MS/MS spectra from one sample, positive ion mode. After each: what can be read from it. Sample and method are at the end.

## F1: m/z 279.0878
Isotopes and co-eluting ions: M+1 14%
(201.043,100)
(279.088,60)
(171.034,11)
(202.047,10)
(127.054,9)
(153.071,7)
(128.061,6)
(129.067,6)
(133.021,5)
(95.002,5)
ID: Tentative formulas, best first: C12H12FN4O3+ (84% of fragment height). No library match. RT = 2.5 min Collision energy 15.

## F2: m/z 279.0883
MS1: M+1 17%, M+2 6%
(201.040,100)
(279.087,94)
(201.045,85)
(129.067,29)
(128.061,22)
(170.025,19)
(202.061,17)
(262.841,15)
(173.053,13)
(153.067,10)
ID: Neutral losses: C6H6 to 201.040. No confident formula. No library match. RT = 2.6 min Collision energy 15.

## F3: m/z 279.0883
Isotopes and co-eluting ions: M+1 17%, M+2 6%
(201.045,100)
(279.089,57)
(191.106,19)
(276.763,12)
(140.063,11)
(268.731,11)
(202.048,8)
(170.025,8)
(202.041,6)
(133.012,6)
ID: Tentative formulas, best first: C13H16N2O3P+ (66% of fragment height). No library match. RT = 2.6 min Collision energy 15.

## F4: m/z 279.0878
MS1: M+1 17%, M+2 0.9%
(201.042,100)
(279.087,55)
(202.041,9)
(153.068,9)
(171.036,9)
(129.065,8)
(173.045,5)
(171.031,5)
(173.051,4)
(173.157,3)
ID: Neutral losses: C6H6 to 201.042. Tentative formulas, best first: C12H12FN4O3+ (90% of fragment height). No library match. RT = 2.6 min Collision energy 15.

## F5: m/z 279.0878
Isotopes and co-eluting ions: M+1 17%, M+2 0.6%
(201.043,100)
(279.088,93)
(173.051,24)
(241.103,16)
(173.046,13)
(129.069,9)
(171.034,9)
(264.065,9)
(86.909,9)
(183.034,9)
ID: Tentative formulas, best first: C12H12FN4O3+ (70% of fragment height). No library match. RT = 2.6 min Collision energy 15.

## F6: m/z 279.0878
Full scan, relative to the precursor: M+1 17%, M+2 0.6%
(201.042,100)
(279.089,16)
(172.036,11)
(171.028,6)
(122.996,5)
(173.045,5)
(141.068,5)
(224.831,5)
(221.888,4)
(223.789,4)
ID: Neutral losses: C6H6 to 201.042. Tentative formulas, best first: C12H12FN4O3+ (79% of fragment height). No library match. RT = 2.6 min Collision energy 15.

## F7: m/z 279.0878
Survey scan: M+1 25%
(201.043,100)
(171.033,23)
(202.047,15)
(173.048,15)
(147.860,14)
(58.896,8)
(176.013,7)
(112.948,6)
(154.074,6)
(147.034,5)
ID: Reads as iron adduct ion (FeC14H23S+). (p = 0.65). RT = 2.7 min Collision energy 15.

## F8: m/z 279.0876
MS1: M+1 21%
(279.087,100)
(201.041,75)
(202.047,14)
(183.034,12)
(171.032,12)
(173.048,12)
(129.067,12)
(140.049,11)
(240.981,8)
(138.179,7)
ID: Reads as iron adduct ion (FeC14H23S+). (p = 0.65). RT = 2.7 min Collision energy 15.

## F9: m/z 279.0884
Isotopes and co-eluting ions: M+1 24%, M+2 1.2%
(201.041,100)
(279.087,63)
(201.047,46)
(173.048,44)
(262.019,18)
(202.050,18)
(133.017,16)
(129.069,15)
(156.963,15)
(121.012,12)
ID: Neutral losses: C6H6 to 201.041. Tentative formulas, best first: C12H12FN4O3+ (69% of fragment height). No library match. RT = 2.7 min Collision energy 15.

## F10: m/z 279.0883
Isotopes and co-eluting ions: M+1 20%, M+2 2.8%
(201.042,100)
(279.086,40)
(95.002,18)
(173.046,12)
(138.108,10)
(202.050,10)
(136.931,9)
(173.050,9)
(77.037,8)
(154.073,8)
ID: Neutral losses: C6H6 to 201.042. Tentative formulas, best first: C13H16N2O3P+ (73% of fragment height). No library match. RT = 2.8 min Collision energy 15.

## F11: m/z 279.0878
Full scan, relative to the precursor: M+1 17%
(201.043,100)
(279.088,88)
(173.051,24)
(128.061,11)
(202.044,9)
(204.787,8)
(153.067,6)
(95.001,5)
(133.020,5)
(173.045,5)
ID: Neutral losses: C6H6 to 201.043. Tentative formulas, best first: C13H16N2O3P+ (81% of fragment height). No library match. RT = 2.8 min Collision energy 15.

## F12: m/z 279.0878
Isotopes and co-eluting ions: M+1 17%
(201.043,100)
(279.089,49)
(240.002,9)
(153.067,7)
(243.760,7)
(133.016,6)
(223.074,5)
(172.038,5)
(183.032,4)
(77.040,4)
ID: Tentative formulas, best first: C15H11N4O2+ (63% of fragment height). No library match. RT = 2.8 min Collision energy 15.

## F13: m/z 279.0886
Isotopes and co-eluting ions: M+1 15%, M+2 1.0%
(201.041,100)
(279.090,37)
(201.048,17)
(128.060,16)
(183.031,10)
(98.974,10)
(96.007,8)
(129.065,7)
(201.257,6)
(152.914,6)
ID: Neutral losses: C6H6 to 201.041. Tentative formulas, best first: C14H16ClN2O2+ (75% of fragment height). Top candidate: [M+H]+ of C14H15ClN2O2. If C14H16ClN2O2+: main product ions: 201.048 C13H10Cl+, 201.041 C8H10ClN2O2+, 183.031 C8H8ClN2O+, 98.974 C3ClN2+, 96.007 C4H2NO2+. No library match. RT = 2.9 min Collision energy 15.

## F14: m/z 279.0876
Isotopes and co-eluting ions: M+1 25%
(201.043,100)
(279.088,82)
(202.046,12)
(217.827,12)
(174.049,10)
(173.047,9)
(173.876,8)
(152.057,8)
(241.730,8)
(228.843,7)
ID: Neutral losses: C6H6 to 201.043. Tentative formulas, best first: C12H12FN4O3+ (71% of fragment height); C15H11N4O2+ (66% of fragment height). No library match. RT = 2.9 min Collision energy 15.

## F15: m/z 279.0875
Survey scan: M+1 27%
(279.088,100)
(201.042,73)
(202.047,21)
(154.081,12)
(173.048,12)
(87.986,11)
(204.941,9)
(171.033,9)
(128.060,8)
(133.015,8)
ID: Reads as iron adduct ion (FeC14H23S+). (p = 0.65). RT = 3.0 min Collision energy 15.

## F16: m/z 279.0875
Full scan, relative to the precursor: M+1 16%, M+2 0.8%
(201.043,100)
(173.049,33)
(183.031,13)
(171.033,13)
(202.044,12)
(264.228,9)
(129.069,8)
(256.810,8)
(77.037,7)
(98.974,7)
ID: Reads as iron adduct ion (FeC14H23S+). (p = 0.65). RT = 3.0 min Collision energy 15.

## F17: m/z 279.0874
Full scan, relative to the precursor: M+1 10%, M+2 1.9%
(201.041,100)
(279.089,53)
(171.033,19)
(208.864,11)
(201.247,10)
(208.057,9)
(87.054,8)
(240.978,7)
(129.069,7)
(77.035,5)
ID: Neutral losses: C6H6 to 201.041. No confident formula. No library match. RT = 3.0 min Collision energy 15.

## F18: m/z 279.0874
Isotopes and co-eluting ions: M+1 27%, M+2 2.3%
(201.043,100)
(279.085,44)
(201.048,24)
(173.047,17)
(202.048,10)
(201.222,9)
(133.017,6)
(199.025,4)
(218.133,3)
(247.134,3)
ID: Reads as iron adduct ion (FeC14H23S+). (p = 0.65). RT = 3.0 min Collision energy 15.

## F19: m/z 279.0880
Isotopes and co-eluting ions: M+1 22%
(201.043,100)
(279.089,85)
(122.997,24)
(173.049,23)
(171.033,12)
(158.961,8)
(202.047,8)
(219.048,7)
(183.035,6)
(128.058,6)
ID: Reads as iron adduct ion (FeC14H23S+). (p = 0.65). RT = 3.1 min Collision energy 15.

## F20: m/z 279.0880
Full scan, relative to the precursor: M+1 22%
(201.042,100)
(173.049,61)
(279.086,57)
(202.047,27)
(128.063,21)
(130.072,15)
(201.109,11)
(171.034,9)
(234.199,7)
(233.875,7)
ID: Reads as iron adduct ion (FeC14H23S+). (p = 0.65). RT = 3.1 min Collision energy 15.

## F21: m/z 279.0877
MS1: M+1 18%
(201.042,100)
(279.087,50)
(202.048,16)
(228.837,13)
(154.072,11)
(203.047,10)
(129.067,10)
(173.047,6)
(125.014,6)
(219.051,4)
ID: Neutral losses: C6H6 to 201.042. Tentative formulas, best first: C12H12FN4O3+ (87% of fragment height). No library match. RT = 3.2 min Collision energy 15.

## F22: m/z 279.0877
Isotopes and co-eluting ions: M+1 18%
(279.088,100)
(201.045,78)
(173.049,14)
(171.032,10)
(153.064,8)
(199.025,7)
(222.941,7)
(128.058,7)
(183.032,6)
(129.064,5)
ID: Reads as iron adduct ion (FeC14H23S+). (p = 0.65). RT = 3.2 min Collision energy 15.

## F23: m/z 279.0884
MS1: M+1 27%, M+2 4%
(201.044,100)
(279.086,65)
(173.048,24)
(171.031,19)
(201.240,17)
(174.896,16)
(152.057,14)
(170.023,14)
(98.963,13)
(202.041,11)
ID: Tentative formulas, best first: C14H16ClN2O2+ (69% of fragment height). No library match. RT = 3.2 min Collision energy 15.

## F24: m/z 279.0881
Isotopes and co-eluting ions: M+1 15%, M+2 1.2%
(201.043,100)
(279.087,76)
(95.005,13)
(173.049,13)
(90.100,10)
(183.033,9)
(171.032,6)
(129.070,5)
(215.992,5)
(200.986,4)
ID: Neutral losses: C6H6 to 201.043. No confident formula. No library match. RT = 3.3 min Collision energy 15.

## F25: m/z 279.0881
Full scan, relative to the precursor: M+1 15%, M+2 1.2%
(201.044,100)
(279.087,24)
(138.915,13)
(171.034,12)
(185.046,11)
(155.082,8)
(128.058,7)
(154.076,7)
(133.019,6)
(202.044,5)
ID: Tentative formulas, best first: C12H12FN4O3+ (77% of fragment height). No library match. RT = 3.3 min Collision energy 15.

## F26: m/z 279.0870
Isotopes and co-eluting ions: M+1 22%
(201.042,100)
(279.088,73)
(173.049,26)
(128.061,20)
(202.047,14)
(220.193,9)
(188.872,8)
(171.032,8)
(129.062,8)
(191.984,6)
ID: Reads as iron adduct ion (FeC14H23S+). (p = 0.65). RT = 3.3 min Collision energy 15.

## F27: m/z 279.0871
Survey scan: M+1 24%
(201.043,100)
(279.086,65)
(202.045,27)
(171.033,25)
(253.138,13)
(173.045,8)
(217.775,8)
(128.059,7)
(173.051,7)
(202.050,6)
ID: Reads as iron adduct ion (FeC14H23S+). (p = 0.65). RT = 3.3 min Collision energy 15.

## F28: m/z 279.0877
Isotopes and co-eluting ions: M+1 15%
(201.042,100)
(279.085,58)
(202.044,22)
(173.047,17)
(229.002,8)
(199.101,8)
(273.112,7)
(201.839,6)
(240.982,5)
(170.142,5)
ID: Reads as iron adduct ion (FeC14H23S+). (p = 0.65). RT = 3.3 min Collision energy 15.

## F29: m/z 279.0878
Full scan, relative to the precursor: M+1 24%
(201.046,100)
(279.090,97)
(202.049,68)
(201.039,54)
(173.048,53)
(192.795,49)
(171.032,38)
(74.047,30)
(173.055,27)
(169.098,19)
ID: Neutral losses: C6H6 to 201.039. Tentative formulas, best first: C13H16N2O3P+ (85% of fragment height). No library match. RT = 3.4 min Collision energy 15.

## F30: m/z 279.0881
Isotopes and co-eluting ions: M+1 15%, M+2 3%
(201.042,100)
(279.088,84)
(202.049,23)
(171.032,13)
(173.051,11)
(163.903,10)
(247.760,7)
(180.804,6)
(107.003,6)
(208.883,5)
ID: Neutral losses: C6H6 to 201.042. Tentative formulas, best first: C12H12FN4O3+ (62% of fragment height). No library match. RT = 3.4 min Collision energy 15.

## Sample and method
MS platform: Waters SYNAPT G2-S
